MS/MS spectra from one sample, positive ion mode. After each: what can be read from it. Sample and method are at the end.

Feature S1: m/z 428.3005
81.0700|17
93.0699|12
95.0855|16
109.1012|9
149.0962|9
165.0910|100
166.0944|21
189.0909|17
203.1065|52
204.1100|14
Best ion formula, uncertain: C23H42NO6+. RT 615 s.
Peak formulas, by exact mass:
  81.0700 C6H9+
  93.0699 C7H9+
  95.0855 C7H11+
  109.1012 C8H13+
  149.0962 C10H13O+
  165.0910 C10H13O2+
  189.0909 C12H13O2+
  203.1065 C13H15O2+

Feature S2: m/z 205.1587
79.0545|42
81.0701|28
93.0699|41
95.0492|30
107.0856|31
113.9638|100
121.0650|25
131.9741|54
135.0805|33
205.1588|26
The ion is C14H21O+. RT 617 s.
Peak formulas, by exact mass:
  79.0545 C6H7+
  81.0701 C6H9+
  93.0699 C7H9+
  95.0492 C6H7O+
  107.0856 C8H11+
  121.0650 C8H9O+
  135.0805 C9H11O+
  205.1588 C14H21O+ (precursor)

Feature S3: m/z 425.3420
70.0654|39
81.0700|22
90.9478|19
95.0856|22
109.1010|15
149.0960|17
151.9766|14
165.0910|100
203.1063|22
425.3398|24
By mass alone: 149.0960 C10H13O+, 109.1010 C8H13+, 95.0856 C7H11+, 81.0700 C6H9+, 70.0654 C4H8N+. Commonly read as 70.0654 (proline immonium), though other structures fit. Formula: undetermined. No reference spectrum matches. RT 617 s.

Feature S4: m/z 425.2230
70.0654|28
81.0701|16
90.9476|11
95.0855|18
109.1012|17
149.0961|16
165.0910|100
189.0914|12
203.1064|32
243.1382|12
By mass alone: 149.0961 C10H13O+, 109.1012 C8H13+, 95.0855 C7H11+, 81.0701 C6H9+, 70.0654 C4H8N+. Commonly read as 70.0654 (proline immonium), though other structures fit. Candidate ion formulas, none certain: C28H29N2O2+ (88% of fragment height). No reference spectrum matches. RT 618 s.

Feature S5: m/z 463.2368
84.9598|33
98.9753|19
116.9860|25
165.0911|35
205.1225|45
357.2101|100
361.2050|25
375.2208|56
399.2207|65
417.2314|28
Precursor loses CH2O2 to 417.2314, CH2O2 + H2O to 399.2207. By mass alone: 165.0911 C10H13O2+. Candidate ion formulas, none certain: C23H35N4O4S+ (82% of fragment height). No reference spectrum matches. RT 621 s.

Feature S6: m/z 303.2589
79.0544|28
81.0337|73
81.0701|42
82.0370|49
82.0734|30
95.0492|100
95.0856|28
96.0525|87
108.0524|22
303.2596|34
By mass alone: 95.0856 C7H11+, 95.0492 C6H7O+, 81.0701 C6H9+, 81.0337 C5H5O+, 79.0544 C6H7+. Formula: undetermined. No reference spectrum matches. RT 624 s.

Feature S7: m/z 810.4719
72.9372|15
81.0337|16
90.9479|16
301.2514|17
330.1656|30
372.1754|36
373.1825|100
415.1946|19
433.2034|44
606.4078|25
By mass alone: 81.0337 C5H5O+. Formula: undetermined. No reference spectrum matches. RT 624 s.

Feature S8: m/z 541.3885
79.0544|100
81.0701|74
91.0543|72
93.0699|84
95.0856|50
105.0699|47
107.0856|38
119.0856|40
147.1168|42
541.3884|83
Best ion formula, uncertain: C34H53O5+. RT 625 s.
Peak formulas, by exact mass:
  79.0544 C6H7+
  81.0701 C6H9+
  91.0543 C7H7+
  93.0699 C7H9+
  95.0856 C7H11+
  105.0699 C8H9+
  107.0856 C8H11+
  119.0856 C9H11+
  147.1168 C11H15+
  541.3884 C34H53O5+ (precursor)

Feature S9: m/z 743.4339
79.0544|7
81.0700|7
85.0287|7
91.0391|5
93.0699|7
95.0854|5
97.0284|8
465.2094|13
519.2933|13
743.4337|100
Likely formula C40H64O11 ([M+Na]+, ion C40H64NaO11+). RT 626 s.
Peak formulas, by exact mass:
  79.0544 C6H7+
  81.0700 C6H9+
  85.0287 C4H5O2+
  91.0391 C3H7O3+
  93.0699 C7H9+
  95.0854 C7H11+
  97.0284 C5H5O2+
  465.2094 C22H34NaO9+
  519.2933 C27H44NaO8+
  743.4337 C40H64NaO11+ (precursor)

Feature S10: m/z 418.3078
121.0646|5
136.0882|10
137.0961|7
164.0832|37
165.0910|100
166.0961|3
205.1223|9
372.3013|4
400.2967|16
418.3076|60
Precursor loses H2O to 400.2967. Candidate ion formulas, none certain: C24H40N3O3+ (97% of fragment height). The first would be C24H39N3O3 as [M+H]+. Assuming C24H40N3O3+: fragment formulas: 400.2967 C24H38N3O2+, 372.3013 C23H38N3O+, 205.1223 C13H17O2+, 165.0910 C10H13O2+, 137.0961 C9H13O+, 121.0646 C8H9O+. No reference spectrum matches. RT 630 s.

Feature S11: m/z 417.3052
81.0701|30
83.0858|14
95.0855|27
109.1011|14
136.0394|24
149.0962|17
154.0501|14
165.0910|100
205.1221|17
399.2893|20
By mass alone: 165.0910 C10H13O2+, 154.0501 C7H8NO3+, 149.0962 C10H13O+, 109.1011 C8H13+, 95.0855 C7H11+, 83.0858 C6H11+, 81.0701 C6H9+. Formula: undetermined. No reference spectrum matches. RT 631 s.

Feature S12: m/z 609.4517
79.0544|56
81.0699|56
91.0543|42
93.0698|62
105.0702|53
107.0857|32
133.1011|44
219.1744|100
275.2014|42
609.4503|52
Best ion formula, uncertain: C39H61O5+. RT 631 s.
Peak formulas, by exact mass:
  79.0544 C6H7+
  81.0699 C6H9+
  91.0543 C7H7+
  93.0698 C7H9+
  105.0702 C8H9+
  107.0857 C8H11+
  133.1011 C10H13+
  219.1744 C15H23O+
  275.2014 C18H27O2+
  609.4503 C39H61O5+ (precursor)

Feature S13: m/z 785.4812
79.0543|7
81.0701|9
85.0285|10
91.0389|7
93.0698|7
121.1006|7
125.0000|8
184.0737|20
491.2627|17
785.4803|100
By mass alone: 93.0698 C7H9+, 91.0389 C3H7O3+, 85.0285 C4H5O2+, 81.0701 C6H9+, 79.0543 C6H7+. Formula: undetermined. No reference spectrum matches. RT 632 s.

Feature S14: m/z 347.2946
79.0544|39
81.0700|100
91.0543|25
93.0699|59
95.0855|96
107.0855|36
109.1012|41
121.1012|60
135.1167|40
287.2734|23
A weak lead: FA 23:4, C23H38O2, [M+H]+. RT 634 s.
Peak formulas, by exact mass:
  79.0544 C6H7+
  81.0700 C6H9+
  91.0543 C7H7+
  93.0699 C7H9+
  95.0855 C7H11+
  107.0855 C8H11+
  109.1012 C8H13+
  287.2734 C21H35+

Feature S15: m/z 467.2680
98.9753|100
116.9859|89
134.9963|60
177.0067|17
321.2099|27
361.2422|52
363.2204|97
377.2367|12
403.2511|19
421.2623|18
Precursor loses CH2O2 to 421.2623, CH2O2 + H2O to 403.2511, C6H10O4 to 321.2099. Formula: undetermined. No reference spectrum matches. RT 635 s.

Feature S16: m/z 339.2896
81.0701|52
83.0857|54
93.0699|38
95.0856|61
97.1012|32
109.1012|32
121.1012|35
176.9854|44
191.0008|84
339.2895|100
The ion is C21H39O3+. Class: Glycerolipids. A better scan would help confirm this. RT 638 s.
Peak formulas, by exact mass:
  81.0701 C6H9+
  83.0857 C6H11+
  93.0699 C7H9+
  95.0856 C7H11+
  97.1012 C7H13+
  109.1012 C8H13+
  339.2895 C21H39O3+ (precursor)

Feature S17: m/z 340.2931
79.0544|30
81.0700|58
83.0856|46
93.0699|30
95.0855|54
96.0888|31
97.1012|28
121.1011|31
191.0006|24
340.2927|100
Likely the lipid MG 18:1 (C21H40O4, [M+H-H2O]+). The selected precursor is its M+1 isotope peak. RT 638 s.

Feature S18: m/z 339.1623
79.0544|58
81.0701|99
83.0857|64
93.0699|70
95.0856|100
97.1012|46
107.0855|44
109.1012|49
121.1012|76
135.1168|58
Candidate ion formulas, none certain: C18H27O4S+ (86% of fragment height); C21H24ClN2+ (83% of fragment height). Assuming C18H27O4S+: assigned ions: 109.1012 C8H13+, 107.0855 C8H11+, 97.1012 C7H13+, 95.0856 C7H11+, 93.0699 C7H9+, 83.0857 C6H11+, 81.0701 C6H9+, 79.0544 C6H7+. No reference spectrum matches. RT 639 s.

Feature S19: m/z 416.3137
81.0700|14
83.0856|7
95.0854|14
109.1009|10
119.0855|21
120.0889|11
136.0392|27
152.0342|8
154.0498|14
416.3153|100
By mass alone: 154.0498 C7H8NO3+, 119.0855 C9H11+, 109.1009 C8H13+, 95.0854 C7H11+, 83.0856 C6H11+, 81.0700 C6H9+. Formula: undetermined. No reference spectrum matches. RT 641 s.

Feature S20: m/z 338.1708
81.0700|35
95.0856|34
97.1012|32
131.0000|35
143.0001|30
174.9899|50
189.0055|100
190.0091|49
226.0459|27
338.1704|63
By mass alone: 97.1012 C7H13+, 95.0856 C7H11+, 81.0700 C6H9+. Formula: undetermined. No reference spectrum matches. RT 641 s.

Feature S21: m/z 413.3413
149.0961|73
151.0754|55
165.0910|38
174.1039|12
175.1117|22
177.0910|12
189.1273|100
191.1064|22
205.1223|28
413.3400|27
Candidate ion formulas, none certain: C28H45O2+ (96% of fragment height). Assuming C28H45O2+: assigned ions: 205.1223 C13H17O2+, 191.1064 C12H15O2+, 189.1273 C13H17O+, 177.0910 C11H13O2+, 175.1117 C12H15O+, 165.0910 C10H13O2+, 151.0754 C9H11O2+, 149.0961 C10H13O+. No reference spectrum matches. RT 641 s.

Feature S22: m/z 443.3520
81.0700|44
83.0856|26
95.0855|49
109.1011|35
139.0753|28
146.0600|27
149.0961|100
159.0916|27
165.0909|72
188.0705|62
Best ion formula, uncertain: C29H47O3+. This ion alone may not settle the call. RT 643 s.
Peak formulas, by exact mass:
  81.0700 C6H9+
  83.0856 C6H11+
  95.0855 C7H11+
  109.1011 C8H13+
  139.0753 C8H11O2+
  149.0961 C10H13O+
  165.0909 C10H13O2+

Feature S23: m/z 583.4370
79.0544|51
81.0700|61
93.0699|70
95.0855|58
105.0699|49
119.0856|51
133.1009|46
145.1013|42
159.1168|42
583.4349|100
Candidate ion formulas, none certain: C37H59O5+ (100% of fragment height). Assuming C37H59O5+: peaks explained: 159.1168 C12H15+, 145.1013 C11H13+, 133.1009 C10H13+, 119.0856 C9H11+, 105.0699 C8H9+, 95.0855 C7H11+, 93.0699 C7H9+, 81.0700 C6H9+, 79.0544 C6H7+. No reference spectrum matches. RT 645 s.

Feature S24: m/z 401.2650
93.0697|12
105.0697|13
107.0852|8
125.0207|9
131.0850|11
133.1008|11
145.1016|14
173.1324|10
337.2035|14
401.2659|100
Best ion formula, uncertain: C23H38NaO4+. This ion alone may not settle the call. RT 646 s.
Peak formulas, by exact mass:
  93.0697 C7H9+
  105.0697 C8H9+
  107.0852 C8H11+
  125.0207 C4H6NaO3+
  131.0850 C10H11+
  133.1008 C10H13+
  145.1016 C11H13+
  173.1324 C13H17+
  401.2659 C23H38NaO4+ (precursor)

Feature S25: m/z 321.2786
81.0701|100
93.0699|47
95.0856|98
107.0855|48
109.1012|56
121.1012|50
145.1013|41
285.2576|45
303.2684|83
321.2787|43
A weak lead: FA 21:3, C21H36O2, [M+H]+. RT 648 s.
Peak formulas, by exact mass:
  81.0701 C6H9+
  93.0699 C7H9+
  95.0856 C7H11+
  107.0855 C8H11+
  109.1012 C8H13+
  145.1013 C11H13+
  285.2576 C21H33+
  303.2684 C21H35O+
  321.2787 C21H37O2+ (precursor)

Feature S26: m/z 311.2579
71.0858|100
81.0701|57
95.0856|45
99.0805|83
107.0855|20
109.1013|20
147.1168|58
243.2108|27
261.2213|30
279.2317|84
A weak lead: FA 18:2;O methyl ester, C19H34O3, [M+H]+. RT 650 s.
Peak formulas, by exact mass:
  71.0858 C5H11+
  81.0701 C6H9+
  95.0856 C7H11+
  99.0805 C6H11O+
  107.0855 C8H11+
  109.1013 C8H13+
  147.1168 C11H15+
  243.2108 C18H27+
  261.2213 C18H29O+
  279.2317 C18H31O2+

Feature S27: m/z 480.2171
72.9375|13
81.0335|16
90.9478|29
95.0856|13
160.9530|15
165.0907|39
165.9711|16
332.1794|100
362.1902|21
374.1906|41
By mass alone: 95.0856 C7H11+, 81.0335 C5H5O+. Formula: undetermined. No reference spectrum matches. RT 655 s.

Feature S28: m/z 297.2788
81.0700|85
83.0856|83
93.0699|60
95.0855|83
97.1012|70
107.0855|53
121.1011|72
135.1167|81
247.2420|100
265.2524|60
A weak lead: FA 18:1 methyl ester, C19H36O2, [M+H]+. RT 656 s.
Peak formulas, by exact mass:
  81.0700 C6H9+
  83.0856 C6H11+
  93.0699 C7H9+
  95.0855 C7H11+
  97.1012 C7H13+
  107.0855 C8H11+
  247.2420 C18H31+
  265.2524 C18H33O+

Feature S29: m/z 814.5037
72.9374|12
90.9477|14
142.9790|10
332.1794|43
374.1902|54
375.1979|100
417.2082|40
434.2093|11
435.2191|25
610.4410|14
Formula: undetermined. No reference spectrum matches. RT 657 s.

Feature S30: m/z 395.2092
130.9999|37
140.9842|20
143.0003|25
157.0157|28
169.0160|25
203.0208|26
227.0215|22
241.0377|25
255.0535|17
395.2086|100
Reads as metal adduct ion. RT 659 s.

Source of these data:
The study covers: Homo sapiens, Solanum lycopersicum
MS platform: Q Exactive
Sample: group: mixture percent fecal 1_fecal 2_tomato_serum: 20_20_40_20; material: mixture of extracts; extract: 70/30 methanol/water, SPE; method: C18-polar chromatography, positive mode, Q Exactive
Data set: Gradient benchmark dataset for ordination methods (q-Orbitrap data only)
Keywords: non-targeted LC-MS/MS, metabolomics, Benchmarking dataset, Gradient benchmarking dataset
